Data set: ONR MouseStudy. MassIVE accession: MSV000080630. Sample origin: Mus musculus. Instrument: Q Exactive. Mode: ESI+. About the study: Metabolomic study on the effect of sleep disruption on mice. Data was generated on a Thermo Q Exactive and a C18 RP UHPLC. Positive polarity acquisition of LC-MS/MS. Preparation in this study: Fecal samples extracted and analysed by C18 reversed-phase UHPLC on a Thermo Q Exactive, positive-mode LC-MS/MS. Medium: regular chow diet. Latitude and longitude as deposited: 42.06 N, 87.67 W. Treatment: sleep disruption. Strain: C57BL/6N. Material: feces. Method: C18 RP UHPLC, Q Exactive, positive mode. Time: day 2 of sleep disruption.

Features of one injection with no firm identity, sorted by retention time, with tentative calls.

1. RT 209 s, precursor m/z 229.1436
55.0185 <0.02>; 67.0546 <0.06> "C5H7+ loss of C7H14O4"; 69.0703 <0.07> "C5H9+ loss of C7H12O4"; 79.0545 <0.03>; 81.0702 <0.20> "C6H9+ loss of C6H12O4"
83.0495 <0.02>; 83.0858 <0.05> "C6H11+ loss of C6H10O4"; 84.0809 <0.02>; 84.9599 <0.02>; 91.0542 <0.08> "C7H7+ loss of C5H14O4"
93.0699 <0.02>; 95.0495 <0.02>; 95.0856 <0.03>; 97.0646 <0.06> "C6H9O+ loss of C6H12O3"; 105.0699 <0.15> "C8H9+ loss of C4H12O4"
107.0856 <0.08> "C8H11+ loss of C4H10O4"; 109.0648 <0.02>; 111.0806 <0.02>; 119.0854 <0.13> "C9H11+ loss of C3H10O4"; 121.1012 <0.13> "C9H13+ loss of C3H8O4"
123.1168 <0.22> "C9H15+ loss of C3H6O4"; 124.1196 <0.02>; 128.9505 <0.02>; 133.1014 <0.07> "C10H13+ loss of C2H8O4"; 147.1170 <0.91> "C11H15+ loss of CH6O4"
148.1199 <0.11>; 157.1015 <0.18> "C12H13+ loss of H8O4"; 158.1046 <0.02>; 165.1276 <0.47> "C11H17O+ loss of CH2O2 + H2O"; 166.1309 <0.06>
175.1119 <0.21> "C12H15O+ loss of 3 H2O"; 176.1148 <0.02>; 181.9512 <0.02>; 193.1223 <0.10> "C12H17O2+ loss of 2 H2O"; 211.1316 <0.05> "C12H19O3+ loss of H2O"
229.1436 <1.00> "precursor"
ID: Likely the lipid FA 12:2;O2 (C12H20O4, [M+H]+).

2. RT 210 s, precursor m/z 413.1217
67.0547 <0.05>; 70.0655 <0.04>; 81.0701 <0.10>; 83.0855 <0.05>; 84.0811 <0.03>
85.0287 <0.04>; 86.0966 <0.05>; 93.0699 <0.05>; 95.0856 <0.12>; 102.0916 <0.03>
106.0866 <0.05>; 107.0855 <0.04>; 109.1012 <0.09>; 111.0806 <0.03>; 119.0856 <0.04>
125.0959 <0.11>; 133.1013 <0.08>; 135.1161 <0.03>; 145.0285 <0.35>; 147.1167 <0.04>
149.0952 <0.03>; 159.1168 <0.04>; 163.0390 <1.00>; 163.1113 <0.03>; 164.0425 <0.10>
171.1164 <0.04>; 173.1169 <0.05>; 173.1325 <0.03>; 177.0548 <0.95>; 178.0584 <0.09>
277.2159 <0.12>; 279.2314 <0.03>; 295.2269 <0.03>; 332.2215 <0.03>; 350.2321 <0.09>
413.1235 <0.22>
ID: By mass alone: 133.1013 C10H13+, 109.1012 C8H13+, 106.0866 C4H12NO2+, 95.0856 C7H11+, 93.0699 C7H9+, 81.0701 C6H9+. Candidate ion formulas, none certain: C17H21N2O10+, score 0.13. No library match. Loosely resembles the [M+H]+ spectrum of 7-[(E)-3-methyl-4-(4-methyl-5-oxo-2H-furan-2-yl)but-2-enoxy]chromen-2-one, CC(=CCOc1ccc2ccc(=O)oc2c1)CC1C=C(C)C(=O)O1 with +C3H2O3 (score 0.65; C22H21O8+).

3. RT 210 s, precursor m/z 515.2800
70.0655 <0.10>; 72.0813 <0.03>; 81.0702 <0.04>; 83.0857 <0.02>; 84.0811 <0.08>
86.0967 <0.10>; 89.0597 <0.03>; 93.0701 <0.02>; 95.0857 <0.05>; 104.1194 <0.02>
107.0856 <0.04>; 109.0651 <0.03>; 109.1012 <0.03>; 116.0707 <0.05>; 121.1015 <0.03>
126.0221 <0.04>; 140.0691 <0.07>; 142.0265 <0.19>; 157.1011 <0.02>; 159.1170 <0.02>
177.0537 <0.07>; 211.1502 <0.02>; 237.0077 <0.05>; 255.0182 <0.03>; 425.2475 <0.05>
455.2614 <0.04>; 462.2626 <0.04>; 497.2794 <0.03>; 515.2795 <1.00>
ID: Neutral losses: C2H4O2 to 455.2614. By mass alone: 159.1170 C12H15+, 157.1011 C12H13+, 121.1015 C9H13+, 116.0707 C5H10NO2+, 109.1012 C8H13+, 107.0856 C8H11+, 104.1194 C4H14N3+, 95.0857 C7H11+, 93.0701 C7H9+, 89.0597 C4H9O2+, 86.0967 C5H12N+, 84.0811 C5H10N+, 83.0857 C6H11+, 81.0702 C6H9+, 72.0813 C4H10N+, 70.0655 C4H8N+. Commonly read as 86.0967 (leucine or isoleucine immonium), 84.0811 (lysine or pipecolate immonium), 70.0655 (proline immonium), though other structures fit. Candidate ion formulas, none certain: C29H40KN4O2+, score 0.41. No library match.

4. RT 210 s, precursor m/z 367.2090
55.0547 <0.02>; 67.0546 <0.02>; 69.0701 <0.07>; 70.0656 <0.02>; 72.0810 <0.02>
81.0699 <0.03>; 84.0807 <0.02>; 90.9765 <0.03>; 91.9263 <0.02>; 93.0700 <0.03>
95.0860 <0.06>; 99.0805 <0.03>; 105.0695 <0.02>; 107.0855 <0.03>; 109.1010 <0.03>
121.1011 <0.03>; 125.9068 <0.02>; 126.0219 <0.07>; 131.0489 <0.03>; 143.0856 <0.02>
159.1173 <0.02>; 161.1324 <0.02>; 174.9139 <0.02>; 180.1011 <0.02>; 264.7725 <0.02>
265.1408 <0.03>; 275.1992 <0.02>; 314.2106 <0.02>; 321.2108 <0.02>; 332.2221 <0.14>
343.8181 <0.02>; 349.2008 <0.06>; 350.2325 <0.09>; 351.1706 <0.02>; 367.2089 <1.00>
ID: By mass alone: 161.1324 C12H17+, 159.1173 C12H15+, 143.0856 C11H11+, 121.1011 C9H13+, 109.1010 C8H13+, 107.0855 C8H11+, 95.0860 C7H11+, 93.0700 C7H9+, 84.0807 C5H10N+, 81.0699 C6H9+, 72.0810 C4H10N+, 70.0656 C4H8N+, 69.0701 C5H9+, 67.0546 C5H7+, 55.0547 C4H7+. Commonly read as 84.0807 (lysine or pipecolate immonium), 70.0656 (proline immonium), though other structures fit. No confident formula. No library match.

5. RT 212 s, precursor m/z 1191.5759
69.0341 <0.03>; 70.9918 <0.02>; 81.0336 <0.04> "C5H5O+"; 85.0287 <0.12> "C4H5O2+"; 86.0967 <0.03>
91.0392 <0.03>; 97.0285 <0.17> "C5H5O2+"; 99.0438 <0.03>; 109.0286 <1.00> "C6H5O2+"; 123.0799 <0.03>
127.0391 <0.44> "C6H7O3+"; 135.1166 <0.02>; 139.0383 <0.04> "C7H7O3+"; 141.0186 <0.18> "C6H5O4+"; 145.0499 <0.04> "C6H9O4+"
149.1331 <0.04>; 169.0494 <0.24> "C8H9O4+"; 187.0594 <0.21> "C8H11O5+"; 201.1651 <0.03>; 203.1788 <0.03>
247.0812 <0.06> "C10H15O7+"; 421.3485 <0.10> "C30H45O+"; 439.3573 <0.11> "C30H47O2+"; 457.3671 <0.03>; 646.9709 <0.03>
782.8118 <0.03>
ID: Likely formula C57H90O26 ([M+H]+, ion C57H91O26+). Likely class: Organooxygen compounds. A better scan would help confirm this.
Possible structures for C57H90O26 [M+H]+ (probability): CC(=O)OCC1OC(OC2C(O)COC(OC3C(O)C(C)(C)CC4C5=CCC6C7(C)CCC(OC8OC(C(=O)O)C(O)C(O)C8OC8OC(CO)C(O)C(O)C8O)C(C)(CO)C7CCC6(C)C5(C)CCC43C)C2O)C(O)C(OC(C)=O)C1O (in silico) 6%; CC(=O)OCC1OC(OC2C(O)COC(OC3C(O)C(C)(C)CC4C5=CCC6C7(C)CCC(OC8OC(C(=O)O)C(O)C(O)C8OC8OC(CO)C(O)C(O)C8O)C(C)(CO)C7CCC6(C)C5(C)CCC43C)C2O)C(O)C(O)C1OC(C)=O (in silico) 5%; something else 89%

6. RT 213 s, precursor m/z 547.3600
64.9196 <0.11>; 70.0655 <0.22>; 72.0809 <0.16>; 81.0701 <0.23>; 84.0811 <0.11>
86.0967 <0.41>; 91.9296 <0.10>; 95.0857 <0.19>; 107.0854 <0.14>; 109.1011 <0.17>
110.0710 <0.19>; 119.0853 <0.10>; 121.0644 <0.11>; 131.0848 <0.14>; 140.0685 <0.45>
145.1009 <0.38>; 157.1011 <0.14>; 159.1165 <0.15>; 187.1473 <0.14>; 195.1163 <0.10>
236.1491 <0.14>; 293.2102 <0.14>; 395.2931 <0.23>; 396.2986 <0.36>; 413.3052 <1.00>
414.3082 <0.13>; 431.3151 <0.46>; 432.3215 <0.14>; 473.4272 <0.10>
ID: By mass alone: 159.1165 C12H15+, 157.1011 C12H13+, 145.1009 C11H13+, 119.0853 C9H11+, 109.1011 C8H13+, 107.0854 C8H11+, 95.0857 C7H11+, 86.0967 C5H12N+, 84.0811 C5H10N+, 81.0701 C6H9+, 72.0809 C4H10N+, 70.0655 C4H8N+. Commonly read as 86.0967 (leucine or isoleucine immonium), 70.0655 (proline immonium), though other structures fit. No confident formula. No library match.

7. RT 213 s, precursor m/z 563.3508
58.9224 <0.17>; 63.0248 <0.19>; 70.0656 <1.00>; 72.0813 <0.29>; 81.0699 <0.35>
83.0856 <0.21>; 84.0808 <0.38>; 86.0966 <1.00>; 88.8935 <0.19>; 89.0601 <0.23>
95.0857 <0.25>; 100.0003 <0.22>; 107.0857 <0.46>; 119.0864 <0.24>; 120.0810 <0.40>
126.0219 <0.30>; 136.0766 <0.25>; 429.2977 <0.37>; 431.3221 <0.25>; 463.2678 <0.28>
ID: By mass alone: 136.0766 C8H10NO+, 120.0810 C8H10N+, 119.0864 C9H11+, 107.0857 C8H11+, 95.0857 C7H11+, 89.0601 C4H9O2+, 86.0966 C5H12N+, 84.0808 C5H10N+, 83.0856 C6H11+, 81.0699 C6H9+, 72.0813 C4H10N+, 70.0656 C4H8N+. Commonly read as 136.0766 (tyrosine immonium), 120.0810 (phenylalanine immonium), 89.0601 (polyethylene glycol unit), though other structures fit. No confident formula. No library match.

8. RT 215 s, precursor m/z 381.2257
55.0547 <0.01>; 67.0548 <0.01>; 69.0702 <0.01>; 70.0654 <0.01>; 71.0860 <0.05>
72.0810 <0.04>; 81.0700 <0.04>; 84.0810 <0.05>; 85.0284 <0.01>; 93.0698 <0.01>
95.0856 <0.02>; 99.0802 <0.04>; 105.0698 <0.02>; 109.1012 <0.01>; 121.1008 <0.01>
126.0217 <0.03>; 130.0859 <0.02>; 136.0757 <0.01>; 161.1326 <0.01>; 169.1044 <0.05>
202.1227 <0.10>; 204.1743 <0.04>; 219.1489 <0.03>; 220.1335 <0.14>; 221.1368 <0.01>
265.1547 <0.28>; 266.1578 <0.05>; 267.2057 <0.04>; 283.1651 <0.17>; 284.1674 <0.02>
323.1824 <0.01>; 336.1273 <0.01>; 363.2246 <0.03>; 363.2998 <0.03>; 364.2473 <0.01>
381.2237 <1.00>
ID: By mass alone: 161.1326 C12H17+, 105.0698 C8H9+, 95.0856 C7H11+, 84.0810 C5H10N+, 81.0700 C6H9+, 72.0810 C4H10N+, 71.0860 C5H11+. Commonly read as 84.0810 (lysine or pipecolate immonium), though other structures fit. No confident formula. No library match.

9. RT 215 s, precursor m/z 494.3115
67.0546 <0.29> "C5H7+"; 71.0860 <0.15> "C5H11+"; 81.0703 <0.33> "C6H9+"; 91.0545 <0.13> "C7H7+"; 93.0700 <0.19> "C7H9+"
95.0856 <0.23> "C7H11+"; 99.0806 <0.13> "C6H11O+"; 107.0857 <0.17> "C8H11+"; 109.1013 <0.30> "C8H13+"; 119.0856 <0.17> "C9H11+"
121.1015 <0.16> "C9H13+"; 134.0600 <0.16> "C8H8NO+"; 135.1169 <0.18> "C10H15+"; 136.0756 <0.25> "C8H10NO+"; 151.1118 <0.38> "C10H15O+"
157.0650 <0.18> "C11H9O+"; 163.1120 <0.18> "C11H15O+"; 165.0550 <0.27> "C9H9O3+"; 180.1025 <0.17> "C10H14NO2+"; 182.0813 <0.37> "C9H12NO3+"
204.0659 <0.23> "C11H10NO3+"; 245.1538 <0.48> "C16H21O2+"; 258.1854 <0.44> "C17H24NO+"; 277.2160 <0.41> "C18H29O2+"; 287.1635 <0.62> "C18H23O3+"
288.1666 <0.14>; 304.1909 <0.64> "C18H26NO3+ loss of C9H18O4"; 312.1956 <1.00>; 313.1799 <0.21>; 330.2069 <0.42> "C20H28NO3+ loss of C7H16O4"
376.2123 <0.47> "C21H30NO5+ loss of C6H14O2"; 394.2751 <0.16> "C26H36NO2+ loss of CH8O5"; 395.2590 <0.16> "C26H35O3+ loss of CH9NO4"; 412.2845 <0.17> "C26H38NO3+ loss of CH6O4"; 430.2967 <0.16> "C26H40NO4+ loss of CH2O2 + H2O"
477.3003 <0.13>
ID: Likely formula C27H43NO7 ([M+H]+, ion C27H44NO7+).

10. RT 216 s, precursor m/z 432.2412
67.0547 <0.16> "C5H7+"; 71.0859 <0.21> "C5H11+"; 79.0544 <0.08> "C6H7+"; 81.0702 <0.24> "C6H9+"; 84.0810 <0.08> "C5H10N+"
93.0700 <0.23> "C7H9+"; 95.0856 <0.28> "C7H11+"; 97.0650 <0.08> "C6H9O+"; 97.1013 <0.08> "C7H13+"; 99.0805 <0.24> "C6H11O+"
100.0218 <0.08> "C4H6NS+"; 105.0702 <0.07> "C8H9+"; 107.0855 <0.14> "C8H11+"; 109.1014 <0.30> "C8H13+"; 119.0856 <0.15> "C9H11+"
121.1013 <0.15> "C9H13+"; 133.1012 <0.09> "C10H13+"; 139.1117 <0.36> "C9H15O+"; 145.1011 <0.08> "C11H13+"; 146.0272 <1.00> "C5H8NO2S+"
151.1124 <0.25> "C10H15O+"; 159.1166 <0.17> "C12H15+"; 173.1176 <0.19> "C9H17O3+"; 177.0544 <0.19> "C10H9O3+"; 216.1046 <0.16> "C10H18NO2S+"
242.1212 <0.53> "C12H20NO2S+ loss of C9H18O4"; 275.1993 <0.07> "C18H27O2+ loss of C3H11NO4S"; 276.1264 <0.15> "C12H22NO4S+ loss of C9H16O2"; 293.2101 <0.68> "C18H29O3+ loss of C3H9NO3S"; 294.2135 <0.18>
300.1257 <0.46> "C14H22NO4S+ loss of C7H16O2"; 316.1574 <0.08> "C15H26NO4S+ loss of C6H12O2"; 396.2208 <0.08> "C21H34NO4S+ loss of 2 H2O"; 397.2234 <0.09>; 414.2332 <0.34> "C21H36NO5S+ loss of H2O"
432.2350 <0.32>
ID: Tentative composition C21H38NO6S+. A better scan would help confirm this.

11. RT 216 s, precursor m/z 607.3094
70.0655 <0.04>; 72.0813 <0.02>; 84.0807 <0.01>; 86.0966 <0.04> "C5H12N+"; 95.0858 <0.02>
110.0719 <0.01>; 120.0810 <0.02>; 124.0758 <0.10> "C7H10NO+"; 133.1016 <0.01>; 138.0910 <0.01>
140.0684 <0.02>; 164.0708 <0.02>; 180.1021 <1.00> "C10H14NO2+"; 181.1056 <0.11>; 182.0813 <0.02>
287.1393 <0.01>; 303.1698 <0.39> "C17H23N2O3+"; 304.1731 <0.06>; 315.1336 <0.02>; 347.1601 <0.01>
410.1357 <0.02>; 482.2312 <0.04>; 483.2333 <0.01>; 571.3174 <0.01>
ID: Likely formula C33H42N4O7 ([M+H]+, ion C33H43N4O7+). Likely class: Tetrapyrroles and derivatives.

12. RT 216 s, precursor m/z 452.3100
57.0705 <0.05> "C4H9+"; 67.0547 <0.04> "C5H7+"; 69.0702 <0.02> "C5H9+"; 70.0656 <0.04> "C4H8N+"; 81.0700 <0.06> "C6H9+"
82.0653 <0.02> "C5H8N+"; 83.0857 <0.05> "C6H11+"; 84.0812 <0.10> "C5H10N+"; 93.0703 <0.04> "C7H9+"; 95.0604 <0.03> "C5H7N2+"
95.0855 <0.06> "C7H11+"; 105.0702 <0.02> "C8H9+"; 107.0853 <0.04> "C8H11+"; 109.1013 <0.06> "C8H13+"; 110.0715 <0.38> "C5H8N3+"
112.0869 <0.04> "C5H10N3+"; 119.0856 <0.06> "C9H11+"; 121.1016 <0.04> "C9H13+"; 130.0864 <0.02> "C6H12NO2+"; 133.1013 <0.03> "C10H13+"
135.1169 <0.03> "C10H15+"; 145.1018 <0.02> "C11H13+"; 147.1170 <0.02> "C11H15+"; 149.1329 <0.02> "C11H17+"; 156.0773 <0.28> "C6H10N3O2+"
159.1171 <0.04> "C12H15+"; 161.0967 <0.02> "C11H13O+"; 161.1329 <0.02> "C12H17+"; 173.1330 <0.02> "C13H17+"; 175.1192 <0.02>
213.1644 <0.02> "C16H21+"; 309.2183 <0.02> "C17H29N2O3+ loss of C7H13NO2"; 406.3067 <0.18> "C23H40N3O3+ loss of CH2O2"; 407.3053 <0.06>; 435.2847 <0.02> "C24H39N2O5+ loss of NH3"
452.3125 <1.00> "precursor"
ID: Likely formula C24H41N3O5 ([M+H]+, ion C24H42N3O5+). A better scan would help confirm this.
Possible structures for C24H41N3O5 [M+H]+ (probability): O=C(O)CCCCCCCCCCCCCCCCC(=O)NC(Cc1cnc[nH]1)C(=O)O (in silico) 15%; something else 85%

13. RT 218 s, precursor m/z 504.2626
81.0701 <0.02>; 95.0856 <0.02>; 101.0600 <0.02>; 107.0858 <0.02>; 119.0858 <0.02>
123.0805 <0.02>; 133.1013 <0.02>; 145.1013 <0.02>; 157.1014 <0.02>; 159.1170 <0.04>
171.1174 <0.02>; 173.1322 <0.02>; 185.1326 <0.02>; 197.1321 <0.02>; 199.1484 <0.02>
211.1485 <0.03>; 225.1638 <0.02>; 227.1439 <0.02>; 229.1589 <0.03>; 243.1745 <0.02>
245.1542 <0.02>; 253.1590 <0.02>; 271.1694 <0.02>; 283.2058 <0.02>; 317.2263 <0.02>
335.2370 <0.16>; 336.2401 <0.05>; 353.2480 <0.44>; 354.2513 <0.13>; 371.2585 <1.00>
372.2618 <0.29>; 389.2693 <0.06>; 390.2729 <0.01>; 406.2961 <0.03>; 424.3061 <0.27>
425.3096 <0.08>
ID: Tentative composition C24H42NO8S+.

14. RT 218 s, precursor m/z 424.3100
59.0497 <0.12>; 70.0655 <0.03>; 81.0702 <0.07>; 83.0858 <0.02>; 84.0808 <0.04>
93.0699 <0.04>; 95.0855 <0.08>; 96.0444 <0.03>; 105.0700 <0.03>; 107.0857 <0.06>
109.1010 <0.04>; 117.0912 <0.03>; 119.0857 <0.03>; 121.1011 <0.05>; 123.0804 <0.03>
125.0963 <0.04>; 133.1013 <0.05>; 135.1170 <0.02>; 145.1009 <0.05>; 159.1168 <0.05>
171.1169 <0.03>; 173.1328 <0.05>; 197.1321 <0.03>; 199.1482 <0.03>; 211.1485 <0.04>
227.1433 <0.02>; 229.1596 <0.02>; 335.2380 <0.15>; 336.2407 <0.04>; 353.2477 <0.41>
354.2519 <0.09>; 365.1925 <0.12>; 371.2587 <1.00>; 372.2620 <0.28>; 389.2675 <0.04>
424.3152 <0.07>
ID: By mass alone: 159.1168 C12H15+, 107.0857 C8H11+, 95.0855 C7H11+, 81.0702 C6H9+, 59.0497 C3H7O+. No confident formula. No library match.

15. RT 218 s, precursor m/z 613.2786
70.0656 <0.09> "C4H8N+"; 72.0813 <0.04>; 86.0967 <0.17> "C5H12N+"; 95.0857 <0.03>; 99.0808 <0.09> "C6H11O+"
105.0698 <0.03>; 107.0859 <0.04>; 109.1012 <0.03>; 119.0858 <0.03>; 120.0807 <0.04>
126.0220 <0.39> "C2H8NO3S+"; 126.0553 <0.03>; 133.1011 <0.04>; 145.1012 <0.03>; 147.1170 <0.05> "C11H15+"
159.1170 <0.08> "C12H15+"; 180.1023 <0.18> "C10H14NO2+"; 181.1046 <0.08>; 199.1479 <0.05> "C15H19+"; 208.0642 <0.12> "C7H14NO4S+"
209.1323 <0.15>; 213.1640 <0.05> "C16H21+"; 227.1436 <0.15> "C16H19O+"; 227.1790 <0.07> "C17H23+"; 237.1658 <0.03>
241.1962 <0.03>; 319.2421 <0.23>; 320.2439 <0.03>; 337.2527 <0.44>; 338.2569 <0.11>
462.2678 <1.00>; 463.2710 <0.36>; 480.2789 <0.33>; 481.2812 <0.11>; 498.2882 <0.19> "C23H48NO6S2+ loss of C3HNO4"
516.2987 <0.05> "C26H46NO7S+ loss of H3NO3S"
ID: Tentatively 3-Sulfocholyltaurine, CC(CCC(=O)NCCS(=O)(=O)O)C1CCC2C3C(O)CC4CC(OS(=O)(=O)O)CCC4(C)C3CC(O)C12C or a related isomer (C26H45NO10S2, [M+NH4]+). Likely class: Steroids and steroid derivatives.
Possible structures for C26H45NO10S2 [M+NH4]+ (probability): 3-Sulfocholyltaurine, CC(CCC(=O)NCCS(=O)(=O)O)C1CCC2C3C(O)CC4CC(OS(=O)(=O)O)CCC4(C)C3CC(O)C12C 28%; CC(CCC(=O)NCCS(=O)(=O)O)C1CCC2C3C(OS(=O)(=O)O)CC4CC(O)CCC4(C)C3CC(O)C12C 14%; CC(CCC(=O)NCCS(=O)(=O)O)C1CCC2C3C(O)CC4CC(O)CCC4(C)C3CC(OS(=O)(=O)O)C12C (in silico) 3%; something else 55%

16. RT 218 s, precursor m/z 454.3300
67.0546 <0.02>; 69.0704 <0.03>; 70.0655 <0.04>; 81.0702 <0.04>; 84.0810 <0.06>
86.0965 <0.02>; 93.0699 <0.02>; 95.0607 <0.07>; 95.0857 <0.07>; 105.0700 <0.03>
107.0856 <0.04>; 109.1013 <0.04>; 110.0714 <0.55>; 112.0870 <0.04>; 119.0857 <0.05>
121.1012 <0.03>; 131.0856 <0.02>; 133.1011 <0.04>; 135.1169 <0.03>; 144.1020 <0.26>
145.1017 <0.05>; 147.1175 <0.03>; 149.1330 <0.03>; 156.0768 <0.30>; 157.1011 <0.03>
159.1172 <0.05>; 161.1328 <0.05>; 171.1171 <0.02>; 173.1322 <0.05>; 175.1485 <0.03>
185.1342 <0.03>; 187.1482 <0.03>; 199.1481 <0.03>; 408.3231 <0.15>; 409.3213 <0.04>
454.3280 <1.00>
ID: Neutral losses: CH2O2 to 408.3231. By mass alone: 161.1328 C12H17+, 159.1172 C12H15+, 157.1011 C12H13+, 149.1330 C11H17+, 145.1017 C11H13+, 135.1169 C10H15+, 133.1011 C10H13+, 121.1012 C9H13+, 119.0857 C9H11+, 109.1013 C8H13+, 107.0856 C8H11+, 105.0700 C8H9+, 95.0857 C7H11+, 95.0607 C5H7N2+, 84.0810 C5H10N+, 81.0702 C6H9+, 70.0655 C4H8N+, 69.0704 C5H9+. Candidate ion formulas, none certain: C24H44N3O5+, score 0.18. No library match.
